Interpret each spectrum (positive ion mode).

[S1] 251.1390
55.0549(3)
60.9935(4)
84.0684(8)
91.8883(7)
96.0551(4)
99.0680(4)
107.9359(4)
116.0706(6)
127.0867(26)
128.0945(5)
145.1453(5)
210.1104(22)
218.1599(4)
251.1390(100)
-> Ion formula probably C13H19N2O3+. tR 2.2 min.
Peaks: 55.0549: C4H7+ (C9H12N2O3 lost); 116.0706: C5H10NO2+ (C8H9NO lost); 127.0867: C6H11N2O+ (C7H8O2 lost); 251.1390: C13H19N2O3+ precursor

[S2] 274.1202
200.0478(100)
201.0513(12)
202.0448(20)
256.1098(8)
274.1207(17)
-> Ion formula probably C13H21ClNO3+. tR 2.3 min.
Peaks: 200.0478: C9H11ClNO2+ (C4H10O lost); 256.1098: C13H19ClNO2+ (H2O lost); 274.1207: C13H21ClNO3+ precursor
Ranked candidates for C13H20ClNO3 [M+H]+: CC(C)(C)NCC(O)c1cc(Cl)c(O)c(CO)c1, p=0.09; CC(C)(C)NCC(O)c1ccc(O)c(CO)c1Cl, p=0.03; none of these, p=0.88

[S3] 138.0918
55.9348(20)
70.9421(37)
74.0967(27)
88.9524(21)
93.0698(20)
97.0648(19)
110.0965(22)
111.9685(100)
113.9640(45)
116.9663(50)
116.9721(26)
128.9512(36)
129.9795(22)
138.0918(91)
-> Ion formula probably C8H12NO+. A better scan would help confirm this. Much of the strong signal is not assigned to this ion. tR 2.3 min.

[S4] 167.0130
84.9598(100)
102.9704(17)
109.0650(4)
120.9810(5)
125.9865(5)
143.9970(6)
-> Reads as inorganic or metal-containing ion. tR 2.3 min.

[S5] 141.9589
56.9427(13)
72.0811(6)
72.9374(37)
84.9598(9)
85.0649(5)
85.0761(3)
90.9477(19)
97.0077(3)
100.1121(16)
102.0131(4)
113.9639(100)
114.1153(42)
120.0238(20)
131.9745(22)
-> Reads as inorganic or metal-containing ion. tR 2.3 min.

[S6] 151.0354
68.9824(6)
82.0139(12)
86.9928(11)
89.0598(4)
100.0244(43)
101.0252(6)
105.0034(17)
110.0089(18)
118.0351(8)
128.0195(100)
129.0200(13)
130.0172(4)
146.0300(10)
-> Likely magnesium adduct ion: MgC5H7N2O2+. tR 2.3 min.

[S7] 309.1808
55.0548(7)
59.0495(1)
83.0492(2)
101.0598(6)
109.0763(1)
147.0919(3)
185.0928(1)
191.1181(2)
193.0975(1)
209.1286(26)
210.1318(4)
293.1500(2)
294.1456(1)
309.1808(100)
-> Ion formula probably C16H25N2O4+. tR 2.3 min.
Peaks: 55.0548: C4H7+; 59.0495: C3H7O+; 83.0492: C5H7O+; 101.0598: C5H9O2+; 109.0763: C6H9N2+; 147.0919: C9H11N2+ (C7H14O4 lost); 185.0928: C8H13N2O3+ (C8H12O lost); 191.1181: C11H15N2O+ (C5H10O3 lost); 193.0975: C10H13N2O2+ (C6H12O2 lost); 209.1286: C11H17N2O2+ (C5H8O2 lost); 293.1500: C15H21N2O4+ (CH4 lost); 309.1808: C16H25N2O4+ precursor

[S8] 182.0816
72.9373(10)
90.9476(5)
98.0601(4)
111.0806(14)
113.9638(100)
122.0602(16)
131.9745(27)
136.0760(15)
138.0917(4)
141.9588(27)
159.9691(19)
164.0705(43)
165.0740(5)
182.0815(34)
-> Ion formula probably C9H12NO3+. Much of the strong signal is not assigned to this ion. tR 2.3 min.

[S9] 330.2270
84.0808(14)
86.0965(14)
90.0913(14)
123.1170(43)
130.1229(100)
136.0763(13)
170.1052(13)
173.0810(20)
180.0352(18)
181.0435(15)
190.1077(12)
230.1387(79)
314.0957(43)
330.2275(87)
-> C17H32NO5+; most likely C17H31NO5 as [M+H]+. No structure assigned. A better scan would help confirm this. tR 2.3 min.
Peaks: 84.0808: C5H10N+; 86.0965: C5H12N+; 90.0913: C4H12NO+; 123.1170: C9H15+; 130.1229: C7H16NO+; 136.0763: C8H10NO+ (C9H22O4 lost); 173.0810: C8H13O4+ (C9H19NO lost); 190.1077: C8H16NO4+ (C9H16O lost); 230.1387: C11H20NO4+ (C6H12O lost); 330.2275: C17H32NO5+ precursor

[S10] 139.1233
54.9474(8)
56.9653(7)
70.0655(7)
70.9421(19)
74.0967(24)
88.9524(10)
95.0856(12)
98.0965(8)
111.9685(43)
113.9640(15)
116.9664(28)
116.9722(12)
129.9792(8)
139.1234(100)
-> Ion formula probably C8H15N2+. The call may need more than this one scan. tR 2.4 min.

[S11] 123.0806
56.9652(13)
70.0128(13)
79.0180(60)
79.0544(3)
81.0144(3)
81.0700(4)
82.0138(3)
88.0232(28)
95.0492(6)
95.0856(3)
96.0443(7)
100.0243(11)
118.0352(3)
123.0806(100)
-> C8H11O+; most likely C8H10O as [M+H]+. No structure assigned. tR 2.4 min.

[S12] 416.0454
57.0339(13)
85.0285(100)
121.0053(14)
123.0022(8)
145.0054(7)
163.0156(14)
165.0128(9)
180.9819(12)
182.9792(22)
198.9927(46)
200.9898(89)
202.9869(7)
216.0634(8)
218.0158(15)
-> [M+NH4]+ of C12H19Cl3O8; a weak lead is Sucralose, OCC1OC(OC2(CCl)OC(CCl)C(O)C2O)C(O)C(O)C1Cl or something close to it. The selected precursor is its M+2 isotope peak. tR 2.4 min.

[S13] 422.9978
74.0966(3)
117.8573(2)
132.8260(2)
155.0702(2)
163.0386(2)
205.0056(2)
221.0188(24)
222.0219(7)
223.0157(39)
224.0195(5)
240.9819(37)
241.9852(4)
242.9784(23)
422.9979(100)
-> Small ions: 155.0702 C8H11O3+, 74.0966 C4H12N+. No formula scored well. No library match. tR 2.4 min.

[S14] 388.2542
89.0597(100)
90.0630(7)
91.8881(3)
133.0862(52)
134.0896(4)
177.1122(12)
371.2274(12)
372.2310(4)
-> [M+NH4]+ of C16H34O9, probably Octaethylene glycol, OCCOCCOCCOCCOCCOCCOCCOCCO. tR 2.4 min.
Peaks: 89.0597: C4H9O2+; 133.0862: C6H13O3+; 177.1122: C8H17O4+; 371.2274: C16H35O9+ (NH3 lost)
Ranked candidates for C16H34O9 [M+NH4]+: Octaethylene glycol, OCCOCCOCCOCCOCCOCCOCCOCCO, p=0.89; none of these, p=0.11

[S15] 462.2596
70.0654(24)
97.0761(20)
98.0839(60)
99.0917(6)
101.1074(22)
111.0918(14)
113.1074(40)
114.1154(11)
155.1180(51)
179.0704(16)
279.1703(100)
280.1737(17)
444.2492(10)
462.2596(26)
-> Mass differences fit H2O to 444.2492. Ranked ion formulas (unconfirmed): C24H36N3O6+ (score 0.84, explains 92%). Top candidate: [M+H]+ of C24H35N3O6. Under C24H36N3O6+: fragment formulas: 444.2492 C24H34N3O5+, 279.1703 C15H23N2O3+, 179.0704 C10H11O3+, 155.1180 C8H15N2O+, 113.1074 C6H13N2+, 111.0918 C6H11N2+, 101.1074 C5H13N2+, 99.0917 C5H11N2+, 97.0761 C5H9N2+, 70.0654 C4H8N+. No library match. tR 2.4 min.

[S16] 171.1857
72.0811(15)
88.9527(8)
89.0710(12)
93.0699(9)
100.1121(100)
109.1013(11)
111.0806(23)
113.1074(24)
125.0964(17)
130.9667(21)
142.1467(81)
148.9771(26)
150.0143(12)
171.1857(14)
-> C10H23N2+; most likely C10H22N2 as [M+H]+. No structure assigned. tR 2.4 min.
Peaks: 72.0811: C4H10N+ (C6H13N lost); 93.0699: C7H9+ (C3H14N2 lost); 100.1121: C6H14N+ (C4H9N lost); 113.1074: C6H13N2+ (C4H10 lost); 171.1857: C10H23N2+ precursor
Ranked candidates for C10H22N2 [M+H]+: N,N,N',N'-tetraethylethene-1,2-diamine, CCN(C=CN(CC)CC)CC, p=0.14; none of these, p=0.86

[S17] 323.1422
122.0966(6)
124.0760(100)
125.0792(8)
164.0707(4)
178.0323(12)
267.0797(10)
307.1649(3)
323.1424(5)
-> Mass differences fit C4H8 to 267.0797. Ranked ion formulas (unconfirmed): C16H23N2O3S+ (score 0.52, explains 73%). Top candidate: [M+H]+ of C16H22N2O3S. Under C16H23N2O3S+: peaks explained: 267.0797 C12H15N2O3S+, 178.0323 C9H8NOS+, 124.0760 C7H10NO+, 122.0966 C8H12N+. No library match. tR 2.4 min.

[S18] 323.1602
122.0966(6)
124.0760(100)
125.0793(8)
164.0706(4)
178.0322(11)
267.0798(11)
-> Ion formula probably C16H23N2O5+. tR 2.5 min.
Peaks: 122.0966: C8H12N+; 124.0760: C7H10NO+ (C9H13NO4 lost); 164.0706: C9H10NO2+ (C7H13NO3 lost)

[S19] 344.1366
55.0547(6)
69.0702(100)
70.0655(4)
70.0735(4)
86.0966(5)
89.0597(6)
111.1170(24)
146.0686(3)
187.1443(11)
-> Ion formula probably C12H26NO8S+. Another ion of the same compound would help confirm this. tR 2.5 min.
Peaks: 55.0547: C4H7+; 69.0702: C5H9+; 89.0597: C4H9O2+; 111.1170: C8H15+

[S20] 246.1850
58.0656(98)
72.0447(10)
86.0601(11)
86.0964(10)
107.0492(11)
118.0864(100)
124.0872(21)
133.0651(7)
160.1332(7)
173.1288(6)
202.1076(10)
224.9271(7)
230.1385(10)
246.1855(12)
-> Ion formula probably C16H24NO+. tR 2.5 min.

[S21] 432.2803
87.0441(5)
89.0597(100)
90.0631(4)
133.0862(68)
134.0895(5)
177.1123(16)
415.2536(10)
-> [M+NH4]+ of C18H38O10, probably Nonaethylene glycol, OCCOCCOCCOCCOCCOCCOCCOCCOCCO. Likely class: Organooxygen compounds. tR 2.5 min.
Peaks: 87.0441: C4H7O2+; 89.0597: C4H9O2+; 133.0862: C6H13O3+; 177.1123: C8H17O4+; 415.2536: C18H39O10+ (NH3 lost)
Ranked candidates for C18H38O10 [M+NH4]+: Nonaethylene glycol, OCCOCCOCCOCCOCCOCCOCCOCCOCCO, p=0.88; none of these, p=0.12

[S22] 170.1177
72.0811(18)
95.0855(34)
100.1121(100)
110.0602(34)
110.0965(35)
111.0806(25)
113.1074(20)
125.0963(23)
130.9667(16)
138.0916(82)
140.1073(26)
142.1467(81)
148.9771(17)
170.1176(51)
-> C9H16NO2+; most likely C9H15NO2 as [M+H]+. No structure assigned. tR 2.5 min.
Peaks: 72.0811: C4H10N+ (C5H6O2 lost); 95.0855: C7H11+ (C2H5NO2 lost); 100.1121: C6H14N+ (C3H2O2 lost); 110.0602: C6H8NO+ (C3H8O lost); 110.0965: C7H12N+ (C2H4O2 lost); 111.0806: C7H11O+ (C2H5NO lost); 125.0963: C8H13O+ (CH3NO lost); 138.0916: C8H12NO+ (CH4O lost); 140.1073: C8H14NO+ (CH2O lost); 170.1176: C9H16NO2+ precursor

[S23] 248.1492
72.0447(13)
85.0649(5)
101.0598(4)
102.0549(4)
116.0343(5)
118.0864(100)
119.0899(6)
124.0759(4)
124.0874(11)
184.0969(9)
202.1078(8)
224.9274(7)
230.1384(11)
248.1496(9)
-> [M+H]+ of C11H21NO5, probably CCOC(=O)CCNC(=O)C(O)C(C)(C)CO. tR 2.5 min.
Peaks: 72.0447: C3H6NO+ (C8H16O4 lost); 85.0649: C5H9O+ (C6H13NO4 lost); 101.0598: C5H9O2+ (C6H13NO3 lost); 102.0549: C4H8NO2+ (C7H14O3 lost); 116.0343: C4H6NO3+ (C7H16O2 lost); 118.0864: C5H12NO2+ (C6H10O3 lost); 124.0759: C7H10NO+ (C4H12O4 lost); 184.0969: C9H14NO3+ (C2H8O2 lost); 202.1078: C9H16NO4+ (C2H6O lost); 230.1384: C11H20NO4+ (H2O lost); 248.1496: C11H22NO5+ precursor
Ranked candidates for C11H21NO5 [M+H]+: CCOC(=O)CCNC(=O)C(O)C(C)(C)CO, p=0.73; none of these, p=0.27

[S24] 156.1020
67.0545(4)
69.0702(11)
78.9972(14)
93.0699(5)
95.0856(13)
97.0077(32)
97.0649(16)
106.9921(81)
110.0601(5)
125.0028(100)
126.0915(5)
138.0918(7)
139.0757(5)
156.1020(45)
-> The ion is C8H14NO2+. Much of the strong signal is not assigned to this ion. tR 2.5 min.

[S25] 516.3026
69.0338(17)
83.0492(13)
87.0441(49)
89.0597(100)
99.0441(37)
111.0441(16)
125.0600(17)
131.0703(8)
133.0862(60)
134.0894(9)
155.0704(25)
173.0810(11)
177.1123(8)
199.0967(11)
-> Ion formula probably C22H46NO12+. tR 2.6 min.
Peaks: 69.0338: C4H5O+; 83.0492: C5H7O+; 87.0441: C4H7O2+; 89.0597: C4H9O2+; 99.0441: C5H7O2+; 111.0441: C6H7O2+; 125.0600: C7H9O2+; 131.0703: C6H11O3+; 133.0862: C6H13O3+; 155.0704: C8H11O3+; 173.0810: C8H13O4+; 177.1123: C8H17O4+; 199.0967: C10H15O4+
Ranked candidates for C22H42O12 [M+NH4]+: OCCOCCOCCOCCOC1COC2C(OCCOCCOCCOCCO)COC12, p=0.28; O=C(CCCCC(=O)OCCOCCOCCOCCO)OCCOCCOCCOCCO, p=0.06; OCCOCCOCCOCCOCCOC1COC2C(OCCOCCOCCO)COC12 (in silico), p=0.03; none of these, p=0.63

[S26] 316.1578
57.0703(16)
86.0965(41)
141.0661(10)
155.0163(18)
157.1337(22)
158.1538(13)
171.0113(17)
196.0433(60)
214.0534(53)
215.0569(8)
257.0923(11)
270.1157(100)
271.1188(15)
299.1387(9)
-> Ion formula probably C15H26NO4S+. tR 2.6 min.
Peaks: 57.0703: C4H9+; 86.0965: C5H12N+; 155.0163: C7H7O2S+ (C8H19NO2 lost); 158.1538: C9H20NO+ (C6H6O3S lost); 171.0113: C7H7O3S+ (C8H19NO lost); 214.0534: C9H12NO3S+ (C6H14O lost); 270.1157: C13H20NO3S+ (C2H6O lost)

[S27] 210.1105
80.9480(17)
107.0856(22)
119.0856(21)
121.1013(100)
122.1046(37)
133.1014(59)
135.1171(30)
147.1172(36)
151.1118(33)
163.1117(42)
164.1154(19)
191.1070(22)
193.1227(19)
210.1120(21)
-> C11H16NO3+; most likely C11H15NO3 as [M+H]+. No structure assigned. tR 2.6 min.
Peaks: 107.0856: C8H11+ (C3H5NO3 lost); 119.0856: C9H11+ (C2H5NO3 lost); 121.1013: C9H13+ (C2H3NO3 lost); 133.1014: C10H13+ (CH3NO3 lost); 135.1171: C10H15+ (CHNO3 lost); 151.1118: C10H15O+ (CHNO2 lost); 210.1120: C11H16NO3+ precursor

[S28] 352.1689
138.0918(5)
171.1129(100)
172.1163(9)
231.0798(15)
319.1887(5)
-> Ranked ion formulas (unconfirmed): C17H26N3O3S+ (score 0.84, explains 84%). Top candidate: [M+H]+ of C17H25N3O3S. Under C17H26N3O3S+: main product ions: 231.0798 C9H15N2O3S+, 171.1129 C8H15N2O2+, 138.0918 C8H12NO+. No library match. tR 2.6 min.

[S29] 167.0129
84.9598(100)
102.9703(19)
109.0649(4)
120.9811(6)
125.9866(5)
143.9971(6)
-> Reads as inorganic or metal-containing ion. tR 2.6 min.
